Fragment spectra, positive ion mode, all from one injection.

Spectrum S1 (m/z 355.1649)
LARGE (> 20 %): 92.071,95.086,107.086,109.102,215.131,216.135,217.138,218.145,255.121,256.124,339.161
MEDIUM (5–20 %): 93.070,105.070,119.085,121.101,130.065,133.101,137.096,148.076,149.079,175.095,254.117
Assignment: Composition C20H23N2O4+; not identified further. This scan alone may not settle the call. Elutes at 13.6 min.

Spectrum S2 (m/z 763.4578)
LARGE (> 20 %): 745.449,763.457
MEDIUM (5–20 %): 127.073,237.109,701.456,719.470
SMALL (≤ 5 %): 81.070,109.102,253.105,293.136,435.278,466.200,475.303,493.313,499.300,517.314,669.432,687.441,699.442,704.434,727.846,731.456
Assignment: Neutral losses: H2O to 745.449, CO2 to 719.470. No confident formula. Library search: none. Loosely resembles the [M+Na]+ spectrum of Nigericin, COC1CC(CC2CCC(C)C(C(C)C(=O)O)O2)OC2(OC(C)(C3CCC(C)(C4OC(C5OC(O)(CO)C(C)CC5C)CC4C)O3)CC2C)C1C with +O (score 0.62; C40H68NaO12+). Elutes at 13.6 min.

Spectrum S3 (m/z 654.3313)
LARGE (> 20 %): 83.050 [C5H7O+],138.055,338.026 [C18H12O3P2+•],471.269,472.275 [C24H44NO4P2+],527.187,583.249 [C28H43NO8P2+•],639.312 [C32H51NO8P2+•]
MEDIUM (5–20 %): 91.055 [C7H7+],93.070 [C7H9+],107.086 [C8H11+],109.101 [C8H13+],126.056,147.117 [C11H15+],148.120,204.087 [C8H14NO5+],259.169 [C17H23O2+],337.024 [C11H15O8P2+],339.028,393.086 [C15H23O8P2+],526.181,582.244
Assignment: Tentative composition C33H54NO8P2+. This scan alone may not settle the call. Elutes at 13.6 min.

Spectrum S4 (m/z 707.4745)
LARGE (> 20 %): 81.070 [C6H9+],93.070 [C7H9+],95.086 [C7H11+],105.070 [C8H9+],107.086 [C8H11+],109.102 [C8H13+],119.086 [C9H11+],121.101 [C9H13+],123.081 [C8H11O+],125.096 [C8H13O+],133.101 [C10H13+],135.080 [C9H11O+],137.096 [C9H13O+],149.096 [C10H13O+],159.117 [C12H15+],167.107 [C10H15O2+],265.180 [C16H25O3+]
MEDIUM (5–20 %): 109.065 [C7H9O+],111.081 [C7H11O+],131.086 [C10H11+],177.127 [C12H17O+],247.170 [C16H23O2+]
Assignment: Composition C40H67O10+; not identified further. Elutes at 13.6 min.
Possible structures (probability): Nigericin, COC1CC(CC2CCC(C)C(C(C)C(=O)O)O2)OC2(OC(C)(C3CCC(C)(C4OC(C5OC(O)(CO)C(C)CC5C)CC4C)O3)CC2C)C1C as [M+H-H2O]+, p=0.30; COC1CC(CC2CCC(C)C(C(C)C(=O)O)O2)OC2(OC(C)(C3CCC(C)(C4OC(C5OC(C=O)C(C)CC5C)CC4C)O3)CC2C)C1C as [M+H]+, p=0.14; Abierixin, COC1CC(CC(O)CCC(C)C=C(C)C(=O)O)OC2(OC(C)(C3CCC(C)(C4OC(C5OC(O)(CO)C(C)CC5C)CC4C)O3)CC2C)C1C as [M+H-H2O]+, p=0.05; other, p=0.51

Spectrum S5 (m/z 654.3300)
LARGE (> 20 %): 83.050 [C5H7O+],147.117 [C11H15+],337.023 [C11H15O8P2+],393.087 [C15H23O8P2+],488.270,525.181 [C25H35O8P2+],581.243 [C29H43O8P2+ loss of C4H11N],637.305 [C33H51O8P2+ loss of NH3]
MEDIUM (5–20 %): 91.055 [C7H7+],95.086 [C7H11+],109.102 [C8H13+],141.070 [C11H9+],159.080 [C11H11O+],227.047 [C10H12O4P+],239.047 [C11H12O4P+],469.114,487.264
SMALL (≤ 5 %): 115.087,119.086 [C9H11+],151.016,163.016 [C5H8O4P+],295.109 [C15H20O4P+]
Assignment: Tentative composition C33H54NO8P2+. Elutes at 13.6 min.

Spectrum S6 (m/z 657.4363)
LARGE (> 20 %): 81.071 [C6H9+],89.060,93.070 [C7H9+],95.086 [C7H11+],99.081 [C6H11O+],107.086 [C8H11+],108.089,109.065 [C7H9O+],109.101 [C8H13+],119.086 [C9H11+],121.101 [C9H13+],123.081 [C8H11O+],125.096 [C8H13O+],126.100,133.086,133.101 [C10H13+],135.080 [C9H11O+],137.096 [C9H13O+],149.096 [C10H13O+],150.099,167.107 [C10H15O2+]
MEDIUM (5–20 %): 640.429
Assignment: [M+H]+ of C39H60O8; a weak lead is C=CC=CCCC1OC2CCC3(C)OC4C(O)CC5(C)OC(CCC=C(C)C(C)=CC=O)C(C)CC5OC4CC3OC2CCC1(C)O or something close to it. Elutes at 13.7 min.
Possible structures for C39H60O8 [M+H]+ (probability): C=CC=CCCC1OC2CCC3(C)OC4C(O)CC5(C)OC(CCC=C(C)C(C)=CC=O)C(C)CC5OC4CC3OC2CCC1(C)O, p=0.29; C=CC=CCCC1CC(C)(O)CC2OC3CC4OC5CC(C)C(CCC=C(C)C(C)=CC=O)OC5(C)CC(O)C4OC3(C)CCC2O1, p=0.09; other, p=0.62

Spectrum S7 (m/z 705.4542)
LARGE (> 20 %): 81.070 [C6H9+],93.070 [C7H9+],95.086 [C7H11+],105.070 [C8H9+],107.086 [C8H11+],109.065 [C7H9O+],109.102 [C8H13+],121.101 [C9H13+],123.081 [C8H11O+],125.096 [C8H13O+],133.101 [C10H13+],135.081 [C9H11O+],137.096 [C9H13O+],149.096 [C10H13O+],159.117 [C12H15+],167.107 [C10H15O2+],265.180 [C16H25O3+]
MEDIUM (5–20 %): 119.086 [C9H11+],153.091 [C9H13O2+],177.127 [C12H17O+],247.169 [C16H23O2+],689.453
Assignment: Tentative composition C40H65O10+. Elutes at 13.7 min.

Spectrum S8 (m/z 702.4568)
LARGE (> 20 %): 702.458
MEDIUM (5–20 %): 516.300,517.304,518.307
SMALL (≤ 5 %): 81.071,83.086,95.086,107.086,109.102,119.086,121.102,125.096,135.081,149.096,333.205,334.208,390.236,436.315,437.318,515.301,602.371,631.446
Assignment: Fragments with one fitting formula: 149.096 C10H13O+, 135.081 C9H11O+, 125.096 C8H13O+, 121.102 C9H13+, 119.086 C9H11+, 109.102 C8H13+, 107.086 C8H11+, 95.086 C7H11+, 83.086 C6H11+. No confident formula. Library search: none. Elutes at 13.8 min.

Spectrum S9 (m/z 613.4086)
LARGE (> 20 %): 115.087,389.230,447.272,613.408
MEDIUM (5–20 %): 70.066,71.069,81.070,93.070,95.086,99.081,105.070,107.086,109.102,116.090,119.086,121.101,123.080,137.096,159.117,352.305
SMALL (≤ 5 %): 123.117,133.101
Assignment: Fragments with one fitting formula: 159.117 C12H15+, 137.096 C9H13O+, 133.101 C10H13+, 123.117 C9H15+, 123.080 C8H11O+, 121.101 C9H13+, 119.086 C9H11+, 115.087 C5H11N2O+, 109.102 C8H13+, 107.086 C8H11+, 105.070 C8H9+, 99.081 C6H11O+, 95.086 C7H11+, 93.070 C7H9+, 81.070 C6H9+, 70.066 C4H8N+. Commonly read as 70.066 (proline immonium), though other structures fit. No confident formula. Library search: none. Elutes at 13.8 min.

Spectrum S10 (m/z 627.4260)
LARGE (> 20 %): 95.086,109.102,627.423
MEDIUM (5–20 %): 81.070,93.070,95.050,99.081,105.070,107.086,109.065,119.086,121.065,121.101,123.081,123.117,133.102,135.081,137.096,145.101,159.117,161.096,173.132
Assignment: Candidate ion formulas, none certain: C38H59O7+ 0.79. If right, neutral C38H58O7, [M+H]+. Under C38H59O7+: assigned ions: 173.132 C13H17+, 161.096 C11H13O+, 159.117 C12H15+, 145.101 C11H13+, 137.096 C9H13O+, 135.081 C9H11O+, 133.102 C10H13+, 123.117 C9H15+, 123.081 C8H11O+, 121.101 C9H13+, 121.065 C8H9O+, 119.086 C9H11+, 109.102 C8H13+, 109.065 C7H9O+, 107.086 C8H11+, 105.070 C8H9+, 99.081 C6H11O+, 95.086 C7H11+, 95.050 C6H7O+, 93.070 C7H9+, 81.070 C6H9+. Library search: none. Elutes at 13.9 min.

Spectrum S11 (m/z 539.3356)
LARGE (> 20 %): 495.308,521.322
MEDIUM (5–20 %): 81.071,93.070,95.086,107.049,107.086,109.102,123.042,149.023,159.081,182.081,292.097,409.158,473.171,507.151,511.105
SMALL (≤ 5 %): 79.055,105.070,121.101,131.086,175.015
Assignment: Fragments with one fitting formula: 109.102 C8H13+, 107.086 C8H11+, 107.049 C7H7O+, 95.086 C7H11+, 93.070 C7H9+, 81.071 C6H9+. No confident formula. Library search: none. Elutes at 13.9 min.

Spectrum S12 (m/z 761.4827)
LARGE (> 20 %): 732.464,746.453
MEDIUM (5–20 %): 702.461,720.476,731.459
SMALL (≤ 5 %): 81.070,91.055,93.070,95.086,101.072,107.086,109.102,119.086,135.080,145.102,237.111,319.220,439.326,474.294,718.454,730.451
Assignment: Tentative composition C41H70NaO11+. This scan alone may not settle the call. Much of the strong signal is not assigned to this ion. Elutes at 13.9 min.

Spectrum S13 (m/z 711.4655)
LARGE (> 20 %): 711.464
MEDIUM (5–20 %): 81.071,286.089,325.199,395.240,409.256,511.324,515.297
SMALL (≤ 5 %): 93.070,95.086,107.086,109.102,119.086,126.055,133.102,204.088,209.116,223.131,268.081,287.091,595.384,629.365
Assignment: Fragments with one fitting formula: 133.102 C10H13+, 126.055 C6H8NO2+, 119.086 C9H11+, 109.102 C8H13+, 107.086 C8H11+, 95.086 C7H11+, 93.070 C7H9+, 81.071 C6H9+. No confident formula. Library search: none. Elutes at 14.0 min.

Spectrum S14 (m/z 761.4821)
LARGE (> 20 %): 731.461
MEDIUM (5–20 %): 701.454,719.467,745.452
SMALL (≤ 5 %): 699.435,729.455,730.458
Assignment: Composition C41H70NaO11+; not identified further. This scan alone may not settle the call. Elutes at 14.0 min.

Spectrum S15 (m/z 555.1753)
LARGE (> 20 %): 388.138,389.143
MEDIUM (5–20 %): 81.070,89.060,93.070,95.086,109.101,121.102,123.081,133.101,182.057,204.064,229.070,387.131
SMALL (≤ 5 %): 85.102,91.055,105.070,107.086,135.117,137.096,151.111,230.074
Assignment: Fragments with one fitting formula: 133.101 C10H13+, 123.081 C8H11O+, 121.102 C9H13+, 109.101 C8H13+, 95.086 C7H11+, 93.070 C7H9+, 89.060 C4H9O2+, 81.070 C6H9+. No confident formula. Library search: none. Elutes at 14.0 min.

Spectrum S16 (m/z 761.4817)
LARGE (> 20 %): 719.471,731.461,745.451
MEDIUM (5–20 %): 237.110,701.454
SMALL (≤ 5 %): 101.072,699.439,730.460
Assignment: Composition C41H70NaO11+; not identified further. This scan alone may not settle the call. Elutes at 14.0 min.

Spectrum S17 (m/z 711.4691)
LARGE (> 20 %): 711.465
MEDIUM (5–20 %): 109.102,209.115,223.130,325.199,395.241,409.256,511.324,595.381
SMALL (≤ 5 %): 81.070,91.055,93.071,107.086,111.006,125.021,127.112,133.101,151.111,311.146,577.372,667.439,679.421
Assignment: Fragments with one fitting formula: 133.101 C10H13+, 127.112 C8H15O+, 109.102 C8H13+, 107.086 C8H11+, 81.070 C6H9+. No confident formula. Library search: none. Elutes at 14.1 min.

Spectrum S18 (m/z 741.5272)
LARGE (> 20 %): 95.086 [C7H11+],107.086 [C8H11+],109.102 [C8H13+],123.081 [C8H11O+],125.096 [C8H13O+],135.080 [C9H11O+],149.096 [C10H13O+],153.091 [C9H13O2+],167.107 [C10H15O2+],170.118 [C9H16NO2+],171.120,657.451,675.464
MEDIUM (5–20 %): 81.070 [C6H9+],93.070 [C7H9+],109.065 [C7H9O+],121.101 [C9H13+],133.101 [C10H13+],214.144 [C11H20NO3+],265.180 [C16H25O3+],461.327 [C28H45O5+],639.439 [C38H59N2O6+]
Assignment: Tentative composition C40H73N2O10+. Elutes at 14.1 min.

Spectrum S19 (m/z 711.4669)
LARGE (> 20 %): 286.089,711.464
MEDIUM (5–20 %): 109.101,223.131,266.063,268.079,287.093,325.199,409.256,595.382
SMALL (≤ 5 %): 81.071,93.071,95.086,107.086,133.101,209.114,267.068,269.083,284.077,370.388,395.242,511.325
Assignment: Fragments with one fitting formula: 133.101 C10H13+, 109.101 C8H13+, 107.086 C8H11+, 95.086 C7H11+, 93.071 C7H9+. No confident formula. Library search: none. Elutes at 14.2 min.

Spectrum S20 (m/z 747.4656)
LARGE (> 20 %): 107.086 [C8H11+],125.096 [C8H13O+],149.096 [C10H13O+],687.440,705.454 [C38H66NaO10+ loss of C2H2O]
MEDIUM (5–20 %): 81.070 [C6H9+],83.086 [C6H11+],91.055 [C7H7+],93.070 [C7H9+],95.086 [C7H11+],105.070 [C8H9+],109.065 [C7H9O+],109.102 [C8H13+],119.086 [C9H11+],123.081 [C8H11O+],133.101 [C10H13+],135.081 [C9H11O+],159.117 [C12H15+],251.125 [C12H20NaO4+],475.300,493.312,731.444
Assignment: [M+Na]+ of C40H68O11; probably Nigericin, COC1CC(CC2CCC(C)C(C(C)C(=O)O)O2)OC2(OC(C)(C3CCC(C)(C4OC(C5OC(O)(CO)C(C)CC5C)CC4C)O3)CC2C)C1C or a near isomer. Another ion of the same compound would help confirm this. Elutes at 14.2 min.

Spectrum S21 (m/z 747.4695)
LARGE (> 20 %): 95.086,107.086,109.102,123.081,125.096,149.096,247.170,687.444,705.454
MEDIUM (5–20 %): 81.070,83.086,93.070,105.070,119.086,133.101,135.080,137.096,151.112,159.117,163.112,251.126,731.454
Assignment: Fragments with one fitting formula: 163.112 C11H15O+, 159.117 C12H15+, 151.112 C10H15O+, 149.096 C10H13O+, 137.096 C9H13O+, 135.080 C9H11O+, 133.101 C10H13+, 125.096 C8H13O+, 123.081 C8H11O+, 119.086 C9H11+, 109.102 C8H13+, 107.086 C8H11+, 105.070 C8H9+, 95.086 C7H11+, 93.070 C7H9+, 83.086 C6H11+, 81.070 C6H9+. No confident formula. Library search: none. Elutes at 14.3 min.

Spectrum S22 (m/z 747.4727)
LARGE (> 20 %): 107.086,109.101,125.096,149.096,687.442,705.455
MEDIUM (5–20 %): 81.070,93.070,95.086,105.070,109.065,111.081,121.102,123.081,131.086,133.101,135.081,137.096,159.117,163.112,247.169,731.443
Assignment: Fragments with one fitting formula: 163.112 C11H15O+, 159.117 C12H15+, 149.096 C10H13O+, 137.096 C9H13O+, 135.081 C9H11O+, 133.101 C10H13+, 131.086 C10H11+, 125.096 C8H13O+, 123.081 C8H11O+, 121.102 C9H13+, 111.081 C7H11O+, 109.101 C8H13+, 109.065 C7H9O+, 107.086 C8H11+, 105.070 C8H9+, 95.086 C7H11+, 93.070 C7H9+, 81.070 C6H9+. Candidate ion formulas, none certain: C48H63N2O5+ 0.21. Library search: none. Elutes at 14.3 min.

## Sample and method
Sample origin: Streptomyces scabies
Acquired on: Q Exactive
Extract: methanol
Genotype: knockout
Medium: MYM
Study: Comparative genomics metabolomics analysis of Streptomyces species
